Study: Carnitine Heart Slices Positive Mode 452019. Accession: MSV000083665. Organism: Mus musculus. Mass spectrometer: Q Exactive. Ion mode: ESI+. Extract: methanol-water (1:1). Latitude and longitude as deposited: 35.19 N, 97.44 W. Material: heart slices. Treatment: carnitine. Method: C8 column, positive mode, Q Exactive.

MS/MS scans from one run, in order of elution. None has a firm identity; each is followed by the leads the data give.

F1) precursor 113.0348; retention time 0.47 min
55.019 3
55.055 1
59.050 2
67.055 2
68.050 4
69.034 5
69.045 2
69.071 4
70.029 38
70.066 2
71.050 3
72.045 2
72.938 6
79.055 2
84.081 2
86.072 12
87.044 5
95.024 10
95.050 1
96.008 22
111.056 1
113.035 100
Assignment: [M+H]+ of C4H4N2O2, probably Uracil, O=c1cc[nH]c(=O)[nH]1.
Assigned peaks: 113.035: C4H5N2O2+ (precursor); 96.008: C4H2NO2+ (loss of NH3); 95.024: C4H3N2O+ (loss of H2O); 70.029: C3H4NO+ (loss of HNCO); 69.045: C3H5N2+ (loss of CO2); 55.019: C3H3O+ (loss of CH2N2O)
Structure candidates for C4H4N2O2 [M+H]+, most likely first: Uracil, O=c1cc[nH]c(=O)[nH]1 0.78; something else 0.22

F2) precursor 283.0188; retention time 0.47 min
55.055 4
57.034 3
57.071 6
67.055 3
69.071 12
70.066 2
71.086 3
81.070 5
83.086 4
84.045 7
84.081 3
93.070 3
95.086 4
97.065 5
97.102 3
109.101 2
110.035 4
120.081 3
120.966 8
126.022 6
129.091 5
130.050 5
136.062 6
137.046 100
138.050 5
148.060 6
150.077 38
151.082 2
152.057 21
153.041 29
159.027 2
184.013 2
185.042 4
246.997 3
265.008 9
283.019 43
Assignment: C6H13NaO9P+; most likely C6H13O9P as [M+Na]+. No structure assigned.
Assigned peaks: 283.019: C6H13NaO9P+ (precursor); 265.008: C6H11NaO8P+ (loss of H2O); 153.041: C4H9O6+; 137.046: C4H9O5+; 97.065: C6H9O+; 69.071: C5H9+; 57.071: C4H9+
Structure candidates for C6H13O9P [M+Na]+, most likely first: Glucose 6-phosphate, O=P(O)(O)OCC1OC(O)C(O)C(O)C1O 0.18; O=CC(O)C(O)C(OP(=O)(O)O)C(O)CO 0.05; O=P(O)(O)OC1C(CO)OC(O)C(O)C1O 0.04; something else 0.73

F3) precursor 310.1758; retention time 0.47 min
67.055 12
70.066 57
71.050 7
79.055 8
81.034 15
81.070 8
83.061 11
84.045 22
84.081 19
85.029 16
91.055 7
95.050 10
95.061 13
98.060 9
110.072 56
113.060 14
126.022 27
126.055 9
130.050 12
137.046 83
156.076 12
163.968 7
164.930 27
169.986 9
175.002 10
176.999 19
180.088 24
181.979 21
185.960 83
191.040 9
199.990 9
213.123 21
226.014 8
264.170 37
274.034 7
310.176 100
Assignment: Best ion formula, uncertain: C15H24N3O4+.
Assigned peaks: 310.176: C15H24N3O4+ (precursor); 213.123: C10H17N2O3+ (loss of C5H7NO); 156.076: C6H10N3O2+; 130.050: C5H8NO3+; 126.055: C6H8NO2+; 113.060: C6H9O2+; 110.072: C5H8N3+; 98.060: C5H8NO+; 95.061: C5H7N2+; 95.050: C6H7O+; 91.055: C7H7+; 85.029: C4H5O2+; 84.081: C5H10N+; 84.045: C4H6NO+; 83.061: C4H7N2+; 81.070: C6H9+; 81.034: C5H5O+; 79.055: C6H7+; 71.050: C4H7O+; 70.066: C4H8N+; 67.055: C5H7+

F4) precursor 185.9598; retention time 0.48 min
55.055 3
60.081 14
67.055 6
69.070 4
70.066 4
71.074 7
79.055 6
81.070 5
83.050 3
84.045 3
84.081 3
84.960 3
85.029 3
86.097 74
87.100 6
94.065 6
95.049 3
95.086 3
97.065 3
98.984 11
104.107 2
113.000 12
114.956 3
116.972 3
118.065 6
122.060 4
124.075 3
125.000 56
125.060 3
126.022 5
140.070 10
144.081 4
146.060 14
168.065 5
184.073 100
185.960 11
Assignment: Likely inorganic or metal-containing ion. This scan alone may not settle the call.

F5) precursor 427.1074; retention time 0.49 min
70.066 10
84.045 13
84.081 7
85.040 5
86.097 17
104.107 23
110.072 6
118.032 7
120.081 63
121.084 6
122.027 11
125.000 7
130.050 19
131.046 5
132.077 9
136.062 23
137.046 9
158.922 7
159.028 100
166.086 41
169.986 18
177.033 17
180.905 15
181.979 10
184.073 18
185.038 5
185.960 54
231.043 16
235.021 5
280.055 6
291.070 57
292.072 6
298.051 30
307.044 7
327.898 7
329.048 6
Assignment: Fragments with one fitting formula: 130.050 C5H8NO3+, 120.081 C8H10N+, 110.072 C5H8N3+, 104.107 C5H14NO+, 86.097 C5H12N+, 85.040 C3H5N2O+, 84.081 C5H10N+, 84.045 C4H6NO+, 70.066 C4H8N+.

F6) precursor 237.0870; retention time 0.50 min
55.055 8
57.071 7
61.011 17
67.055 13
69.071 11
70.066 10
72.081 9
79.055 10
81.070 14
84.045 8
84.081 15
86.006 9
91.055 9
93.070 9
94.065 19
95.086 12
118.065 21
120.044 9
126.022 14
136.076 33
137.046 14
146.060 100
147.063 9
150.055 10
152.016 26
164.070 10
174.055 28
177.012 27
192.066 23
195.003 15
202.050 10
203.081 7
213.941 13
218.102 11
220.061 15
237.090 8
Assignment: Tentatively Formylkynurenine, NC(CC(=O)c1ccccc1NC=O)C(=O)O (C11H12N2O4, [M+H]+). Likely class: Organooxygen compounds.
Assigned peaks: 237.090: C11H13N2O4+ (precursor); 220.061: C11H10NO4+ (loss of NH3); 202.050: C11H8NO3+ (loss of H2O + NH3); 192.066: C10H10NO3+ (loss of CH3NO); 174.055: C10H8NO2+ (loss of CH5NO2); 164.070: C9H10NO2+ (loss of C2H3NO2); 150.055: C8H8NO2+ (loss of C3H5NO2); 146.060: C9H8NO+ (loss of C2H5NO3); 136.076: C8H10NO+; 120.044: C7H6NO+; 118.065: C8H8N+; 95.086: C7H11+; 94.065: C6H8N+; 93.070: C7H9+; 91.055: C7H7+; 84.081: C5H10N+; 84.045: C4H6NO+; 81.070: C6H9+; 79.055: C6H7+; 70.066: C4H8N+; 69.071: C5H9+; 67.055: C5H7+; 57.071: C4H9+; 55.055: C4H7+
Structure candidates for C11H12N2O4 [M+H]+, most likely first: Formylkynurenine, NC(CC(=O)c1ccccc1NC=O)C(=O)O 0.68; 4-(2-aminophenyl)-2-formamido-4-oxobutanoic acid, Nc1ccccc1C(=O)CC(NC=O)C(=O)O 0.16; something else 0.16

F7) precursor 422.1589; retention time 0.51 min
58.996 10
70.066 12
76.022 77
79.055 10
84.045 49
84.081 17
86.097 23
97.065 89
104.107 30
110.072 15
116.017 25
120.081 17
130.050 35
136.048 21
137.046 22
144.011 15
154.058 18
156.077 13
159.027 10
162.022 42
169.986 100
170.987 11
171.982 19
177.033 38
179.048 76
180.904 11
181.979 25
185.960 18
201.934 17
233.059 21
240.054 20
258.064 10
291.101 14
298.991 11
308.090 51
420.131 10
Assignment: C16H28N3O8S+; most likely C16H27N3O8S as [M+H]+. No structure assigned.
Assigned peaks: 308.090: C10H18N3O6S+; 291.101: C11H19N2O5S+; 258.064: C7H16NO7S+; 240.054: C7H14NO6S+; 233.059: C8H13N2O4S+; 171.982: C4H2N3O3S+; 162.022: C5H8NO3S+; 159.027: C10H7S+; 156.077: C6H10N3O2+; 144.011: C5H6NO2S+; 137.046: C4H9O5+; 130.050: C5H8NO3+; 120.081: C8H10N+; 116.017: C4H6NOS+; 110.072: C5H8N3+; 104.107: C5H14NO+; 97.065: C6H9O+; 86.097: C5H12N+; 84.081: C5H10N+; 84.045: C4H6NO+; 79.055: C6H7+; 76.022: C2H6NS+; 70.066: C4H8N+; 58.996: C2H3S+
Structure candidates for C16H27N3O8S [M+H]+, most likely first: CCC(O)C(CC=O)SCC(NC(=O)CCC(N)C(=O)O)C(=O)NCC(=O)O (in silico) 0.13; something else 0.87

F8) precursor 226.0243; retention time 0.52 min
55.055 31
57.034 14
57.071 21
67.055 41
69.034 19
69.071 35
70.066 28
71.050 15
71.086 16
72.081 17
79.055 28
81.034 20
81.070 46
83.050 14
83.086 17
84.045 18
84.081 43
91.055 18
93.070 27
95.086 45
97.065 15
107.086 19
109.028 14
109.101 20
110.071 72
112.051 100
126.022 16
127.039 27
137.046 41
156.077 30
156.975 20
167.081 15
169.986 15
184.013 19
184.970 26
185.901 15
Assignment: Fragments with one fitting formula: 112.051 C4H6N3O+.

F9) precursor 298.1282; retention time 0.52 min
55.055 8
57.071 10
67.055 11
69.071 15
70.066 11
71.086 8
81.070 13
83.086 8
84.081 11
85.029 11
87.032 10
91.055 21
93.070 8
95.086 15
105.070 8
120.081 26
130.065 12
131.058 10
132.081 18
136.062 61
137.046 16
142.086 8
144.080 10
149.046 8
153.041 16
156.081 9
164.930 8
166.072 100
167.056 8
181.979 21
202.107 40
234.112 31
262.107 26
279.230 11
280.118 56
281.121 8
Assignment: C14H20NO6+; most likely C14H19NO6 as [M+H]+. No structure assigned. This scan alone may not settle the call.
Assigned peaks: 280.118: C14H18NO5+ (loss of H2O); 262.107: C14H16NO4+ (loss of 2 H2O); 234.112: C13H16NO3+ (loss of CH2O2 + H2O); 202.107: C9H16NO4+ (loss of C5H4O2); 167.056: C5H11O6+; 166.072: C5H12NO5+; 156.081: C11H10N+; 144.080: C10H10N+; 142.086: C7H12NO2+; 137.046: C4H9O5+; 132.081: C9H10N+; 130.065: C9H8N+; 120.081: C8H10N+; 105.070: C8H9+; 95.086: C7H11+; 93.070: C7H9+; 91.055: C7H7+; 85.029: C4H5O2+; 84.081: C5H10N+; 83.086: C6H11+; 81.070: C6H9+; 71.086: C5H11+; 70.066: C4H8N+; 69.071: C5H9+; 67.055: C5H7+; 57.071: C4H9+; 55.055: C4H7+
Structure candidates for C14H19NO6 [M+H]+, most likely first: O=C(O)C(Cc1ccccc1)NCC(=O)C(O)C(O)CO 0.16; O=C(O)C(Cc1ccccc1)NCC1(O)OCC(O)C1O 0.12; something else 0.72

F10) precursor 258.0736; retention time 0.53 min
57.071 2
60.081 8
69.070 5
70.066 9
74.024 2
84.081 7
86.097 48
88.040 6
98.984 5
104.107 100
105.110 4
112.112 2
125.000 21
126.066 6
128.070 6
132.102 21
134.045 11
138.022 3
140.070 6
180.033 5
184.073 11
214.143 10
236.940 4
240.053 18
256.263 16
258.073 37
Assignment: Best ion formula, uncertain: C9H17KNO5+. This ion alone may not settle the call.
Assigned peaks: 258.073: C9H17KNO5+ (precursor); 184.073: C7H15KNO2+ (loss of C2H2O3); 140.070: C7H10NO2+; 134.045: C4H8NO4+; 132.102: C6H14NO2+; 128.070: C6H10NO2+; 125.000: C4H6KO2+; 104.107: C5H14NO+; 98.984: C2H4KO2+; 88.040: C3H6NO2+; 86.097: C5H12N+; 84.081: C5H10N+; 70.066: C4H8N+; 69.070: C5H9+; 60.081: C3H10N+

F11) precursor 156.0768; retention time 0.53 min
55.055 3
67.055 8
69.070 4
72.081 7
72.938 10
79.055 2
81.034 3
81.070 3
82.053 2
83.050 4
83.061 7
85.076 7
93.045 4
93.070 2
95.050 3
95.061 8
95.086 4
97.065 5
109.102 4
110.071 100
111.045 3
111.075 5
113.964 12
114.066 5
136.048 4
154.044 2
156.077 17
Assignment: [M+H]+ of C6H9N3O2, probably histidine, NC(Cc1c[nH]cn1)C(=O)O.
Assigned peaks: 156.077: C6H10N3O2+ (precursor); 114.066: C4H8N3O+ (loss of C2H2O); 110.071: C5H8N3+ histidine immonium; 95.061: C5H7N2+ (loss of CH3NO2); 93.045: C5H5N2+ (loss of CH5NO2); 85.076: C4H9N2+ (loss of C2HNO2); 83.061: C4H7N2+ (piece *Cc1c[nH]cn1); 83.050: C5H7O+ (loss of CH3N3O); 72.081: C4H10N+ (loss of C2N2O2); 69.070: C5H9+ (loss of CHN3O2); 67.055: C5H7+ (loss of CH3N3O2)
Structure candidates for C6H9N3O2 [M+H]+, most likely first: histidine, NC(Cc1c[nH]cn1)C(=O)O 0.86; something else 0.14

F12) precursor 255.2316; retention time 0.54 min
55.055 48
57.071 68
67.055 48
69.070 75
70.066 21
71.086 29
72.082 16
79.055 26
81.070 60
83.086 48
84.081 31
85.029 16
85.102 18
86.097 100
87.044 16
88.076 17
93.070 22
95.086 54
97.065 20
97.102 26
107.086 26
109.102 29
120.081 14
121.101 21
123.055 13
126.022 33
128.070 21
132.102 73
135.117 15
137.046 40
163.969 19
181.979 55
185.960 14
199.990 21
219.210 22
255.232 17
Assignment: Mass differences fit 2 H2O to 219.210. Fragments with one fitting formula: 109.102 C8H13+, 97.102 C7H13+, 95.086 C7H11+, 87.044 C4H7O2+, 85.102 C6H13+, 85.029 C4H5O2+, 83.086 C6H11+, 81.070 C6H9+, 71.086 C5H11+, 69.070 C5H9+, 67.055 C5H7+, 57.071 C4H9+, 55.055 C4H7+.

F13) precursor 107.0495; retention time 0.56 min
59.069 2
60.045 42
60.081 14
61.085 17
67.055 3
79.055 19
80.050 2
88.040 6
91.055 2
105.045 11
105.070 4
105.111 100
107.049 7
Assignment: Best ion formula, uncertain: C7H7O+. May be an in-source fragment. Some main peaks are unassigned, so the spectrum may be mixed.

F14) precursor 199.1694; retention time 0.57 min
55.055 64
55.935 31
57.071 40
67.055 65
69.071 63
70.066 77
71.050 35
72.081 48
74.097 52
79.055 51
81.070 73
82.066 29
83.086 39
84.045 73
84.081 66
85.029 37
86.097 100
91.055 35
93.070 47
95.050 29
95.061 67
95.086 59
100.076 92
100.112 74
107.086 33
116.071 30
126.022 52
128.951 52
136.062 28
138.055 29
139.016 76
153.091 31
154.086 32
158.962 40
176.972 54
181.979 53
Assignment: Fragments with one fitting formula: 95.086 C7H11+, 85.029 C4H5O2+, 83.086 C6H11+, 81.070 C6H9+, 71.050 C4H7O+, 69.071 C5H9+, 67.055 C5H7+, 57.071 C4H9+, 55.055 C4H7+.

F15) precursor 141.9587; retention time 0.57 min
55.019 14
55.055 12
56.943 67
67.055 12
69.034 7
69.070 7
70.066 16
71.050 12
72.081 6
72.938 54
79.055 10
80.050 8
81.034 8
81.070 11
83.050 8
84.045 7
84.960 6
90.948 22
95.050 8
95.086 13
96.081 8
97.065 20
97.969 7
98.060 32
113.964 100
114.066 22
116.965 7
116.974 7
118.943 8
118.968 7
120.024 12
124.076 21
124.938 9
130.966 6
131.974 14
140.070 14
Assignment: Likely iron adduct ion: FeC3H4NO2+.
